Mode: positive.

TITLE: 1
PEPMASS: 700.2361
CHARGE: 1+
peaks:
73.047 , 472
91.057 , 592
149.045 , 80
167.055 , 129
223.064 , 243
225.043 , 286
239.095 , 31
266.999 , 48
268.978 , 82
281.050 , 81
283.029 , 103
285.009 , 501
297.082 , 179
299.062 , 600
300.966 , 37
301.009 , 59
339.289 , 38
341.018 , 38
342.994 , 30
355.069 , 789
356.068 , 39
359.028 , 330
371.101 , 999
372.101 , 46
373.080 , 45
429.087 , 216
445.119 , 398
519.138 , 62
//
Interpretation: Likely siloxane background ion. Estimated probability 0.95. It comes off at 8.3 min. Collision energy 32.

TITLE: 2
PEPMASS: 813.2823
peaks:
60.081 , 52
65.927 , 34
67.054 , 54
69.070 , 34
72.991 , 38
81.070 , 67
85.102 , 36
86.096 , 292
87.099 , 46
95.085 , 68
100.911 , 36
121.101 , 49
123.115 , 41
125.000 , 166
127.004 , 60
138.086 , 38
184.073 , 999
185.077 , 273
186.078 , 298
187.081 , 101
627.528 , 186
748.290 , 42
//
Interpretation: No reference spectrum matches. Formula: undetermined. Fragments with one fitting formula: 95.085 C7H11+, 86.096 C5H12N+, 81.070 C6H9+, 67.054 C5H7+, 60.081 C3H10N+. It comes off at 8.3 min. Collision energy 32.

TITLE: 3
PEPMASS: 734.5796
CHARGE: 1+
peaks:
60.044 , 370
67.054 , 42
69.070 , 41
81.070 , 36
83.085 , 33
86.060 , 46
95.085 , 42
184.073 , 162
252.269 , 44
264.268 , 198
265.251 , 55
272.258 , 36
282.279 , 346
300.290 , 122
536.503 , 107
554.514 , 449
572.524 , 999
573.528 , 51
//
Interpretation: C40H80NO10+; most likely C40H79NO10 as [M+H]+. No structure assigned. Estimated probability 0.88. It comes off at 8.4 min. Collision energy 32.

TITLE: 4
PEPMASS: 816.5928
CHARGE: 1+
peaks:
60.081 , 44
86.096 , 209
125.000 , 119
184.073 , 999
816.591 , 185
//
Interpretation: Tentative composition C46H84NNaO7P+. Likely class: Glycerophospholipids. Estimated probability 0.57. It comes off at 8.4 min. Collision energy 32.

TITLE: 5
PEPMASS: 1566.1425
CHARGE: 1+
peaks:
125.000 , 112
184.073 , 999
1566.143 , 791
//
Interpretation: Tentative composition C86H164N2NaO16P2+. It comes off at 8.5 min. Collision energy 32.

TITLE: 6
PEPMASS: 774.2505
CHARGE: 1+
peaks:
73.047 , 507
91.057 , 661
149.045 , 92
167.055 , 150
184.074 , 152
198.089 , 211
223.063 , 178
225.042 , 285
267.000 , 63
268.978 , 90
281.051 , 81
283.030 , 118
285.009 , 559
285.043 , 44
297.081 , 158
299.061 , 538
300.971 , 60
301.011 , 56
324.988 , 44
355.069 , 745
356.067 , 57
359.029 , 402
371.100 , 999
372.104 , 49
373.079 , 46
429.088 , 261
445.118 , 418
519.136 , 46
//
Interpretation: Likely siloxane background ion. Estimated probability 0.95. It comes off at 8.5 min. Collision energy 32.

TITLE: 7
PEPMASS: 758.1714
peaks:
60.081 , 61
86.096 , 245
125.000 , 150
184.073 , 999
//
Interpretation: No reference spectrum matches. Formula: undetermined. Fragments with one fitting formula: 86.096 C5H12N+, 60.081 C3H10N+. The spectrum may be mixed. It comes off at 8.5 min. Collision energy 32.

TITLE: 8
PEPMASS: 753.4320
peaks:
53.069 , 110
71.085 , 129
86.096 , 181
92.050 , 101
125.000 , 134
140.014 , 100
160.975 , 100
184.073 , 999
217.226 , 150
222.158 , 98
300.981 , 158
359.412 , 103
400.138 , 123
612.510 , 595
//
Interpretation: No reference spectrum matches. Formula: undetermined. Fragments with one fitting formula: 92.050 C6H6N+, 86.096 C5H12N+, 71.085 C5H11+. The spectrum may be mixed. It comes off at 8.5 min. Collision energy 32.

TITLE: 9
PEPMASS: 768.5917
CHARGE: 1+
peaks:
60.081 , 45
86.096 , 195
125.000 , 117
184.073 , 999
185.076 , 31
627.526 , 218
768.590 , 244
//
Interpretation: Tentative composition C44H83NO7P+. Estimated probability 0.85. The spectrum may be mixed. It comes off at 8.6 min. Collision energy 32.

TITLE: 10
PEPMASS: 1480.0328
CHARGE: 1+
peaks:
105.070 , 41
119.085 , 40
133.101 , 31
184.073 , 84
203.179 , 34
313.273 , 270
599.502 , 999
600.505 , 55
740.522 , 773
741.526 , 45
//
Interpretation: The ion is C82H149N2O16P2+. This ion alone may not settle the call. Much of the strong signal is not assigned to this ion. It comes off at 8.6 min. Collision energy 32.

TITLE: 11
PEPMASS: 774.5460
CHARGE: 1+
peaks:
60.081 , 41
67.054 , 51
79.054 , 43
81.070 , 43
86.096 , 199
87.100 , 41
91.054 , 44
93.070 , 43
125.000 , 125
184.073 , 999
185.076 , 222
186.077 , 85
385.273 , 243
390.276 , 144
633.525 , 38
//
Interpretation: C45H77NO7P+; most likely C45H76NO7P as [M+H]+. No structure assigned. Likely class: Glycerophospholipids. Estimated probability 0.88. The spectrum may be mixed. It comes off at 8.6 min. Collision energy 32.

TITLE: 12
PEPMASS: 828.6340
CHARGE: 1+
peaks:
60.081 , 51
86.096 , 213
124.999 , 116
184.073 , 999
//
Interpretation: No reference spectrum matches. Formula: undetermined. Fragments with one fitting formula: 86.096 C5H12N+, 60.081 C3H10N+. It comes off at 8.6 min. Collision energy 32.

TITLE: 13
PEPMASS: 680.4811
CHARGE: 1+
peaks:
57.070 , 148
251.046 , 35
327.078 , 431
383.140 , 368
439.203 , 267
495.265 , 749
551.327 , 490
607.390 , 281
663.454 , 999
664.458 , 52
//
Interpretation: [M+NH4]+ of C42H63O4P; probably Tris(2,4-di-tert-butylphenyl)phosphate, CC(C)(C)c1ccc(OP(=O)(Oc2ccc(C(C)(C)C)cc2C(C)(C)C)Oc2ccc(C(C)(C)C)cc2C(C)(C)C)c(C(C)(C)C)c1 or a near isomer. Estimated probability 0.76. It comes off at 8.7 min. Collision energy 32.
Candidates for C42H63O4P [M+NH4]+, with the chance of each: Tris(2,4-di-tert-butylphenyl)phosphate, CC(C)(C)c1ccc(OP(=O)(Oc2ccc(C(C)(C)C)cc2C(C)(C)C)Oc2ccc(C(C)(C)C)cc2C(C)(C)C)c(C(C)(C)C)c1, p=0.36; something else, p=0.64

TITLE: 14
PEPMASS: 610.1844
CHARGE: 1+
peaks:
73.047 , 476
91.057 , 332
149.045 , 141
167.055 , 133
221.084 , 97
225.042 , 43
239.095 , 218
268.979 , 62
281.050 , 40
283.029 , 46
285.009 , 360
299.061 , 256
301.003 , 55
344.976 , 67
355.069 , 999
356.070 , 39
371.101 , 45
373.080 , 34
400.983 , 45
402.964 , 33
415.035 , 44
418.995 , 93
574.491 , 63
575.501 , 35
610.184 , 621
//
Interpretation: Likely siloxane background ion. Estimated probability 0.95. It comes off at 8.7 min. Collision energy 32.

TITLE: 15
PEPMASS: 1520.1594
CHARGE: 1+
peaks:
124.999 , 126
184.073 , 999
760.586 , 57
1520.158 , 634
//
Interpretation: Likely the lipid PC 34:1 (C42H82NO8P, [2M+H]+). This ion alone may not settle the call. Estimated probability 0.87. It comes off at 8.7 min. Collision energy 32.

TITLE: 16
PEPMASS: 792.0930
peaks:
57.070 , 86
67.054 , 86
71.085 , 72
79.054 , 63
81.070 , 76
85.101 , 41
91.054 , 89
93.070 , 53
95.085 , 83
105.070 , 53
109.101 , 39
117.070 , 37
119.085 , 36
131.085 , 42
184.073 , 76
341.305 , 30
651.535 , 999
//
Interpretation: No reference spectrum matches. Formula: undetermined. Fragments with one fitting formula: 95.085 C7H11+, 91.054 C7H7+, 81.070 C6H9+, 67.054 C5H7+, 57.070 C4H9+. The spectrum may be mixed. It comes off at 8.8 min. Collision energy 32.

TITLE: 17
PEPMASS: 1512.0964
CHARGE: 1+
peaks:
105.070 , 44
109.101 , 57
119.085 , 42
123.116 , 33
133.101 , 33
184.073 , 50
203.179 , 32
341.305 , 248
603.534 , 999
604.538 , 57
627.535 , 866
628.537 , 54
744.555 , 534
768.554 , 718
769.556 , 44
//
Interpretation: Tentative composition C84H157N2O16P2+. This ion alone may not settle the call. Much of the strong signal is not assigned to this ion. It comes off at 8.8 min. Collision energy 32.

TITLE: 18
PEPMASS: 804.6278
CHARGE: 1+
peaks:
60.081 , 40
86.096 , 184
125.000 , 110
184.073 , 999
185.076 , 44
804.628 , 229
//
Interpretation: Tentative composition C48H87NO6P+. This ion alone may not settle the call. Estimated probability 0.67. It comes off at 8.9 min. Collision energy 32.

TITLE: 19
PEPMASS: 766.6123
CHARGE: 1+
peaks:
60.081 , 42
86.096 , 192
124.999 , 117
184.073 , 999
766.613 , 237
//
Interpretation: Tentative composition C45H85NO6P+. This ion alone may not settle the call. Estimated probability 0.78. It comes off at 8.9 min. Collision energy 32.

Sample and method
Sample origin: Mus musculus
Mass spectrometer: Thermo Q Exactive HF hybrid Orbitrap
Material: liver
Medium: standard chow diet
Project: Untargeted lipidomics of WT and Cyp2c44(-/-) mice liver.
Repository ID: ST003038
